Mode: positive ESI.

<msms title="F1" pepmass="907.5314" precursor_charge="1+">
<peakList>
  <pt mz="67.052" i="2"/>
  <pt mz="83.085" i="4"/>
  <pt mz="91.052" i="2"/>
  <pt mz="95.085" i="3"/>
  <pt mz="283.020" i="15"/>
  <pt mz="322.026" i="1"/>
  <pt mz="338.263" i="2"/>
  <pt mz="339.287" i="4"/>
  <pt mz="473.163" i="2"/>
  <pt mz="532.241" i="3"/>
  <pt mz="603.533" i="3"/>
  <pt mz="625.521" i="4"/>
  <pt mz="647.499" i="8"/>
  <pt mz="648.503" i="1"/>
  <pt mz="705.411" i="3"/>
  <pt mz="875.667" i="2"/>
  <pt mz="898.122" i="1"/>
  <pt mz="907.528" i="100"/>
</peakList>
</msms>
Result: Probably PI 38:5, C47H81O13P, as [M+Na]+.
Annotated peaks: 83.085 = C6H11+; 95.085 = C7H11+; 625.521 = C41H69O4+; 907.528 = precursor

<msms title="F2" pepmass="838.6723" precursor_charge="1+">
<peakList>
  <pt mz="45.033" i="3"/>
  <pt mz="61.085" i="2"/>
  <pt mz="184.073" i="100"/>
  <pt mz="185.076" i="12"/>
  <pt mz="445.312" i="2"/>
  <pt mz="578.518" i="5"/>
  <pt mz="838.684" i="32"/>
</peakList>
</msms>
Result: Tentative composition C49H93NO7P+.
Annotated peaks: 184.073 = C5H15NO4P+

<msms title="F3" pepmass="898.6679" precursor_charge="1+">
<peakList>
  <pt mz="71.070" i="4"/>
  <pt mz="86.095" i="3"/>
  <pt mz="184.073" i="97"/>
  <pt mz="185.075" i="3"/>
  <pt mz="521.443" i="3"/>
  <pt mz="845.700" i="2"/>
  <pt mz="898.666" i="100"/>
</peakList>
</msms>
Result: C54H93NO7P+; most likely C54H94NO8P as [M+H-H2O]+. No structure assigned.
Annotated peaks: 184.073 = C5H15NO4P+; 898.666 = precursor

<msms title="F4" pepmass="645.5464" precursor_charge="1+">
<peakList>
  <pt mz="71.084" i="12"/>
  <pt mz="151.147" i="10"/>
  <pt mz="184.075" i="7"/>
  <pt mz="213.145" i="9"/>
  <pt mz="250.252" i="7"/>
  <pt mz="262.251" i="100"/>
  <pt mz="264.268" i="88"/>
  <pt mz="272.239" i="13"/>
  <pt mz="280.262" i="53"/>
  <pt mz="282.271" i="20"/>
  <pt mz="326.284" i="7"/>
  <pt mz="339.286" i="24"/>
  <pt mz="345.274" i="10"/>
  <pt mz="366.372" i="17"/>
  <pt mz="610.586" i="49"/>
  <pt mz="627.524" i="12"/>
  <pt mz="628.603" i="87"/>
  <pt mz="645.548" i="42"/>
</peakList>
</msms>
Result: Tentative composition C41H73O5+. This scan alone may not settle the call. Much of the strong signal is not assigned to this ion.

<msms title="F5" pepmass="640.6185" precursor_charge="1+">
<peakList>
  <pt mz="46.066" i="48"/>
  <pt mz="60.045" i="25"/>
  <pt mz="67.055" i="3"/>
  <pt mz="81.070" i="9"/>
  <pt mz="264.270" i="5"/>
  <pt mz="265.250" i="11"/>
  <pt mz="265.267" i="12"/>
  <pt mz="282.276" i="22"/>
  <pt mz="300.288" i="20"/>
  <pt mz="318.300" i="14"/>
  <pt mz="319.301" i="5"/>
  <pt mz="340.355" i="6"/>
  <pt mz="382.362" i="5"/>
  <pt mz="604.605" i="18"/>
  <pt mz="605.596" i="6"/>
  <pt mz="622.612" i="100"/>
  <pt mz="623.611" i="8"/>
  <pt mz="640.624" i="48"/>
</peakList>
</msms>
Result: Probably Cer 40:0;O3, C40H81NO4, as [M+H]+.
Annotated peaks: 46.066 = C2H8N+; 60.045 = C2H6NO+; 81.070 = C6H9+; 264.270 = C18H34N+; 265.250 = C18H33O+; 300.288 = C18H38NO2+; 318.300 = C18H40NO3+; 340.355 = C22H46NO+; 604.605 = C40H78NO2+ (2 H2O lost); 622.612 = C40H80NO3+ (H2O lost); 640.624 = precursor

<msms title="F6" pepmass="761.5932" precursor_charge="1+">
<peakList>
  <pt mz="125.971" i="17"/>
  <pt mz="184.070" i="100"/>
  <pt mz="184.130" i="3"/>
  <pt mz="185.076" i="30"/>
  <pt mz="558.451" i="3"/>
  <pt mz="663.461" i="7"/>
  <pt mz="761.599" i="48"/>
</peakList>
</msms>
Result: Tentative composition C45H82N2O5P+. Much of the strong signal is not assigned to this ion.

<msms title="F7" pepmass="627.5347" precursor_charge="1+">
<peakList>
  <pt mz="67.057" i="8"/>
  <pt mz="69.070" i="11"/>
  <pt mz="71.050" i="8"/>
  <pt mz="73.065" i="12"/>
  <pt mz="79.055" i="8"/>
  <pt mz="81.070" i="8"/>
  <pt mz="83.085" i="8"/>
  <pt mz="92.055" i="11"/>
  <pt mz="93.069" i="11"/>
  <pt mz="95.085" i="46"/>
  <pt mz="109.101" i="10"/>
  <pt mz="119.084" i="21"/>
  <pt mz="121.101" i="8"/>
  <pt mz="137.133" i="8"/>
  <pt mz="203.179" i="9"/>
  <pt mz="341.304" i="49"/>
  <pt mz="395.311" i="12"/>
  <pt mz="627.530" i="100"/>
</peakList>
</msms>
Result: Tentative composition C41H71O4+.
Annotated peaks: 69.070 = C5H9+; 71.050 = C4H7O+; 73.065 = C4H9O+; 79.055 = C6H7+; 81.070 = C6H9+; 83.085 = C6H11+; 93.069 = C7H9+; 95.085 = C7H11+; 109.101 = C8H13+; 119.084 = C9H11+; 121.101 = C9H13+; 137.133 = C10H17+; 203.179 = C15H23+; 341.304 = C21H41O3+; 627.530 = precursor

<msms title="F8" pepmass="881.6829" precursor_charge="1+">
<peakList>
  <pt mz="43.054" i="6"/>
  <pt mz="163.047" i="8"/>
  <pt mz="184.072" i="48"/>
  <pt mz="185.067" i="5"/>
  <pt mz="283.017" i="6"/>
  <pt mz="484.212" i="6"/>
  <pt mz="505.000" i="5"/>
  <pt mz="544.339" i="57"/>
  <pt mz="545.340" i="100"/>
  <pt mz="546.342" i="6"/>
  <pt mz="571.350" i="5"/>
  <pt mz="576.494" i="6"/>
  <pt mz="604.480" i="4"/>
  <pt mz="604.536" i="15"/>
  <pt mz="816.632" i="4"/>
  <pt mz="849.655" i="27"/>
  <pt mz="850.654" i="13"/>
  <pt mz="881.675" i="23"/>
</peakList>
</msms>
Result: Losses from the precursor: CH4O to 849.655. Small ions: 43.054 C3H7+.

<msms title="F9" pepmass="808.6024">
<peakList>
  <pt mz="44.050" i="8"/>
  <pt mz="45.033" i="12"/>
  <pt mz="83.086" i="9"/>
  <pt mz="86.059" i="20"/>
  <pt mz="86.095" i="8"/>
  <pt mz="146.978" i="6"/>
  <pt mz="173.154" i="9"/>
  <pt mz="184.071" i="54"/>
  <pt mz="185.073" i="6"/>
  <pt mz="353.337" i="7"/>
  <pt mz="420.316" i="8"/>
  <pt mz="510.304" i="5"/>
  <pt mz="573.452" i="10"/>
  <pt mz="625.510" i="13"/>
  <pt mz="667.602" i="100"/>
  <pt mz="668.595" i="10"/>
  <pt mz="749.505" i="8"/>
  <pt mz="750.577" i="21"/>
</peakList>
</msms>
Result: Small ions: 86.059 C4H8NO+, 83.086 C6H11+, 45.033 C2H5O+, 44.050 C2H6N+.

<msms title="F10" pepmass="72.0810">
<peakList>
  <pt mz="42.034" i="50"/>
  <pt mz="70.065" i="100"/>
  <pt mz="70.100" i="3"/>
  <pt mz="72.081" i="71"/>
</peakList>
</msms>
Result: C4H10N+; most likely C4H9N as [M+H]+. No structure assigned.

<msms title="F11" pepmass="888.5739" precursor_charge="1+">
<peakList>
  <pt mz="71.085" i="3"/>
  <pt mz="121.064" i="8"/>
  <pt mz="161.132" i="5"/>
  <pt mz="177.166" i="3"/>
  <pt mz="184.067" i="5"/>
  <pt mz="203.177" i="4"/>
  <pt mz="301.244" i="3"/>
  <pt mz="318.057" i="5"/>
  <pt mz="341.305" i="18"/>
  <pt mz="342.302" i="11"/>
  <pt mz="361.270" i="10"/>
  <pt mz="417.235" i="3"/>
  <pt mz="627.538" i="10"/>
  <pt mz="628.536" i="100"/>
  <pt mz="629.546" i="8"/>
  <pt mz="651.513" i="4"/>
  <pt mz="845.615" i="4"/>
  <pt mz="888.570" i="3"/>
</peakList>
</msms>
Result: Tentative composition C50H83NO10P+.
Annotated peaks: 121.064 = C8H9O+; 161.132 = C12H17+; 318.057 = C8H17NO10P+; 341.305 = C21H41O3+; 342.302 = C20H40NO3+; 628.536 = C37H75NO4P+; 888.570 = precursor

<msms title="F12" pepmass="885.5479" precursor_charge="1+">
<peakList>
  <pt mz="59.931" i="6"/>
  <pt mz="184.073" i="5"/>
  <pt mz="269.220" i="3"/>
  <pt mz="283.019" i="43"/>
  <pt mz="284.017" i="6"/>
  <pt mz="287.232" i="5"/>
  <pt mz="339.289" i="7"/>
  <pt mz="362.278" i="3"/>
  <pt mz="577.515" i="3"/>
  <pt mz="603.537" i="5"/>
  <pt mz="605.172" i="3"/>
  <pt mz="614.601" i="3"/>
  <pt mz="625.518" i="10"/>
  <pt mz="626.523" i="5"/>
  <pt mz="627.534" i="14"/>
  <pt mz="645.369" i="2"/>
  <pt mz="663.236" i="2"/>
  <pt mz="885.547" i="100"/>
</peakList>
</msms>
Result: Tentative composition C45H83NaO13P+.
Annotated peaks: 287.232 = C18H32NaO+; 603.537 = C39H71O4+; 645.369 = C31H59NaO10P+; 885.547 = precursor

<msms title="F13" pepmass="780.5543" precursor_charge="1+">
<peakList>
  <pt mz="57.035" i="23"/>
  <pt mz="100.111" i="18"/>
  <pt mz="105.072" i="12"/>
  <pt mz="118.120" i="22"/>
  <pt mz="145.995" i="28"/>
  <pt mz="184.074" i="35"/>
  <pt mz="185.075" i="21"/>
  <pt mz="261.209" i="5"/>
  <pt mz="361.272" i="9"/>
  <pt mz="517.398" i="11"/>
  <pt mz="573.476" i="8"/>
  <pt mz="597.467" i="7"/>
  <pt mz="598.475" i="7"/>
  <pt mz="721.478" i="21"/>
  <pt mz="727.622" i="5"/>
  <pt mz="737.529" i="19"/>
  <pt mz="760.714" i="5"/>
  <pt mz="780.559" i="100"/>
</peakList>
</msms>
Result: C44H79NO8P+; most likely C44H78NO8P as [M+H]+. No structure assigned. Class: Glycerophospholipids.
Annotated peaks: 57.035 = C3H5O+; 361.272 = C23H37O3+; 517.398 = C29H58O5P+; 721.478 = C41H70O8P+ (C3H9N lost); 780.559 = precursor

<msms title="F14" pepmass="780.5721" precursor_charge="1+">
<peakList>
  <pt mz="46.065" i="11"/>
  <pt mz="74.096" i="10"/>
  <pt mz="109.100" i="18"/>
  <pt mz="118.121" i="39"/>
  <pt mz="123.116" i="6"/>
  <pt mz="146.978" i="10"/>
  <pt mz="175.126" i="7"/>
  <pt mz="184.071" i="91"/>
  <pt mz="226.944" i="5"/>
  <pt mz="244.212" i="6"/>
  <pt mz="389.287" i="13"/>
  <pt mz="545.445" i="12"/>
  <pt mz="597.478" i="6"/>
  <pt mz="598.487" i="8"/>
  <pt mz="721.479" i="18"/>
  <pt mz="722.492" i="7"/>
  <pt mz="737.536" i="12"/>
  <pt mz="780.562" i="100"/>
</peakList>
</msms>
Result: Small ions: 74.096 C4H12N+, 46.065 C2H8N+.

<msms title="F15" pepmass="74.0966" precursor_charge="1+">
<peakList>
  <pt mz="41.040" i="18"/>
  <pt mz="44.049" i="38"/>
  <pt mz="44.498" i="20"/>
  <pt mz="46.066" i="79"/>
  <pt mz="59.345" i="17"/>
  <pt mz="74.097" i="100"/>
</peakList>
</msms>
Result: Composition C4H12N+; not identified further.
Annotated peaks: 44.049 = C2H6N+ (C2H6 lost); 46.066 = C2H8N+ (C2H4 lost); 74.097 = precursor

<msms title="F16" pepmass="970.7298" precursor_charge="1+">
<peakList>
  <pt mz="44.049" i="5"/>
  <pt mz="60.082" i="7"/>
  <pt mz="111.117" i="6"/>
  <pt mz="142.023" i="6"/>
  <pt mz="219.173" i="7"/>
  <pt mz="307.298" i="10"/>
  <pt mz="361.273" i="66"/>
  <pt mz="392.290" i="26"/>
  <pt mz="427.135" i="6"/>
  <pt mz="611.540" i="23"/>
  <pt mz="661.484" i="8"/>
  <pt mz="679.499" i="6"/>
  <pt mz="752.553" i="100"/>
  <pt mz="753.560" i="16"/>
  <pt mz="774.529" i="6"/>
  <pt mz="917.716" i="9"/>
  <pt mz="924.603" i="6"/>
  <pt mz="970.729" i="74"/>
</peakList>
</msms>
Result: Small ions: 111.117 C8H15+, 44.049 C2H6N+.

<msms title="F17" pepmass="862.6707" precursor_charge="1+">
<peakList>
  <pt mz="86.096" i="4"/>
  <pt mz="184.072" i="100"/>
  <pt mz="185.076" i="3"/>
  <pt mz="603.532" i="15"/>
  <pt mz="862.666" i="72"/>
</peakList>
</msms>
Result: Tentative composition C51H93NO7P+. Class: Glycerophospholipids.
Annotated peaks: 184.072 = C5H15NO4P+; 603.532 = C39H71O4+; 862.666 = precursor

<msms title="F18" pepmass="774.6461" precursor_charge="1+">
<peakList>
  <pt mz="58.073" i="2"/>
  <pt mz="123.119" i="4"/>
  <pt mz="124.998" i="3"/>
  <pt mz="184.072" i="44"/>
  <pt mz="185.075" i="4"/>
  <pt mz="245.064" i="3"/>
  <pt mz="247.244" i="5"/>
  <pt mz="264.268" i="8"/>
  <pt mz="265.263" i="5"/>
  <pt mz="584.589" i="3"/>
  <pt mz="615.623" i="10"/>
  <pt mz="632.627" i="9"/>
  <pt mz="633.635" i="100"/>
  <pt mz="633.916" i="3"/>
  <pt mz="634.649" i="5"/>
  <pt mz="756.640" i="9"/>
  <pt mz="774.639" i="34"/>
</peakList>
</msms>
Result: Tentative composition C43H89N3O6P+.
Annotated peaks: 264.268 = C18H34N+; 265.263 = C17H33N2+; 634.649 = C42H84NO2+; 756.640 = C43H87N3O5P+ (H2O lost); 774.639 = precursor

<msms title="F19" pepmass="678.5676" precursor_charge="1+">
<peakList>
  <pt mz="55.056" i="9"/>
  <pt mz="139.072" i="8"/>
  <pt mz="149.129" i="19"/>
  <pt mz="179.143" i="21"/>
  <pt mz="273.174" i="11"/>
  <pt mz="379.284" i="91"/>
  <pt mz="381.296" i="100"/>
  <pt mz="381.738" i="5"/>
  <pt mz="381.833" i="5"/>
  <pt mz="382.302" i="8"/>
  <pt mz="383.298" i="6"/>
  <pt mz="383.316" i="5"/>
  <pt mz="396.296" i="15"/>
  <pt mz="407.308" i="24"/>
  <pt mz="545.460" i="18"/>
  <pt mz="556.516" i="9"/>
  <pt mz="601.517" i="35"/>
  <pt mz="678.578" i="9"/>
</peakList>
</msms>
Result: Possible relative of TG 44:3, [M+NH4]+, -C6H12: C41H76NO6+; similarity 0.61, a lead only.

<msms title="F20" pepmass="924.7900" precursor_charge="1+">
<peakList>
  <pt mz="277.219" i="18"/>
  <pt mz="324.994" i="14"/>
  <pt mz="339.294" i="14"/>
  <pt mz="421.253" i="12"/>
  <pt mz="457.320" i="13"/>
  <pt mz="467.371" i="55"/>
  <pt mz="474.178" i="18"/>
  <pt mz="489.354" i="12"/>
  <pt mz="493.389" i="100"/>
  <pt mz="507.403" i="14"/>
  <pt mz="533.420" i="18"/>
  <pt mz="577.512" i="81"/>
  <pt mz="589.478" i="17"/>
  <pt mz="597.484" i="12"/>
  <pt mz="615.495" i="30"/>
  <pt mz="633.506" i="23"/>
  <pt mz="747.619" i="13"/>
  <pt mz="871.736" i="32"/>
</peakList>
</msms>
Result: No annotation.

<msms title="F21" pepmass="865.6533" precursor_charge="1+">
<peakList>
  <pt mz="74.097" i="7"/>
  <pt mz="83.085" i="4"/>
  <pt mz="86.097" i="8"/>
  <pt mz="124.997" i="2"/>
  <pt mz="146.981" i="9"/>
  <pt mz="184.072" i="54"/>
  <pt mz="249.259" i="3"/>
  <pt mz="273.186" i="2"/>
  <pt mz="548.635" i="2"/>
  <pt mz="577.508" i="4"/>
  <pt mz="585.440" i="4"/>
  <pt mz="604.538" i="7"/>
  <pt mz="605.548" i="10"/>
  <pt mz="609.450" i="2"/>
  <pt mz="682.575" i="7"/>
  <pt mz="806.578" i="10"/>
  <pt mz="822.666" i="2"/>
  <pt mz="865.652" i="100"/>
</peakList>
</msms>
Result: Losses from the precursor: C3H9N to 806.578. Small ions: 86.097 C5H12N+, 83.085 C6H11+, 74.097 C4H12N+.

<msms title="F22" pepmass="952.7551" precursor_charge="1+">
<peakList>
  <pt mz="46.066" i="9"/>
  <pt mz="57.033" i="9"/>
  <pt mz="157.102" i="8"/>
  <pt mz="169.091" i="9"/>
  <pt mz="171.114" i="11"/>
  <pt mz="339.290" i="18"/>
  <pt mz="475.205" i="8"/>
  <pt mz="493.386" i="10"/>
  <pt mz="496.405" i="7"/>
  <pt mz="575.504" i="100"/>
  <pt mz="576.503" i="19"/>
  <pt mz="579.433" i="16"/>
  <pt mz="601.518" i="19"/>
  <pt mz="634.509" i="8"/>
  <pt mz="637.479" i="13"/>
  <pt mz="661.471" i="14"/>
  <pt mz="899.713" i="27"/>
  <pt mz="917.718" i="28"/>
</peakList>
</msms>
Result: Losses from the precursor: H2O + NH3 to 917.718. Small ions: 157.102 C12H13+, 57.033 C3H5O+, 46.066 C2H8N+.

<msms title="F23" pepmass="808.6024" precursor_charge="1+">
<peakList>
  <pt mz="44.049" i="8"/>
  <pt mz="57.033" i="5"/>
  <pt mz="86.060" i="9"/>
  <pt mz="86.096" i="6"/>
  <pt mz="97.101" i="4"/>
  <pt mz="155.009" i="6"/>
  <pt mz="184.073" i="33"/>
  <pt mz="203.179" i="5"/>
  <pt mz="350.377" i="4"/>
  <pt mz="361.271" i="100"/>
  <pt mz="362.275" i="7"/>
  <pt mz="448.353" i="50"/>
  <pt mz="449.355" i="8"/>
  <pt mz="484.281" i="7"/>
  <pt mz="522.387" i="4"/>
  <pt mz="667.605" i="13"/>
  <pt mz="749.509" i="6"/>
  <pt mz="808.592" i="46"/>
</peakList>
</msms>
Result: Small ions: 86.096 C5H12N+, 86.060 C4H8NO+, 44.049 C2H6N+.

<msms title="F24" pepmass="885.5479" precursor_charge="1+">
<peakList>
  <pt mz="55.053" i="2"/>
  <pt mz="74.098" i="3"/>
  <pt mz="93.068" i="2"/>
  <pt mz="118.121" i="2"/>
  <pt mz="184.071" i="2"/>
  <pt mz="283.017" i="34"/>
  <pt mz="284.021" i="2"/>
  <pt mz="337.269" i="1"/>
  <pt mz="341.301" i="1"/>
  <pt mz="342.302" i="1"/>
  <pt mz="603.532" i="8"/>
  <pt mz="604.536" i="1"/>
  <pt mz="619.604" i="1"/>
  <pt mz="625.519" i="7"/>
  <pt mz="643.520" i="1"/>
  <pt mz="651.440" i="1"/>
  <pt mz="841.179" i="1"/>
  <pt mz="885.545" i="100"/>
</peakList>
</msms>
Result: C45H83NaO13P+; most likely C45H83O13P as [M+Na]+. No structure assigned.
Annotated peaks: 55.053 = C4H7+; 337.269 = C19H38NaO3+; 885.545 = precursor

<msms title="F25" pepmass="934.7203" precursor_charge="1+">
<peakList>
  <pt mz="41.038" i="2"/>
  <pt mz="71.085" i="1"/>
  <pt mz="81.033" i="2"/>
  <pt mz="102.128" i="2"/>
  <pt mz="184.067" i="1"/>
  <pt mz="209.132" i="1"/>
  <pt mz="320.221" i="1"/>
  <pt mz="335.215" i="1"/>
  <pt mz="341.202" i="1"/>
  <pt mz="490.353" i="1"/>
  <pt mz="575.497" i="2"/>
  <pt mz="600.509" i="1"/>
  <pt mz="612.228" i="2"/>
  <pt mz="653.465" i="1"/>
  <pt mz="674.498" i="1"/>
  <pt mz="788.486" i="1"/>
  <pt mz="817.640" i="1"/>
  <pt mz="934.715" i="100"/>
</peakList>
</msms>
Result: Small ions: 102.128 C6H16N+, 71.085 C5H11+, 41.038 C3H5+.

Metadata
Species: Homo sapiens
MS platform: 6545 Q-TOF LC/MS
Data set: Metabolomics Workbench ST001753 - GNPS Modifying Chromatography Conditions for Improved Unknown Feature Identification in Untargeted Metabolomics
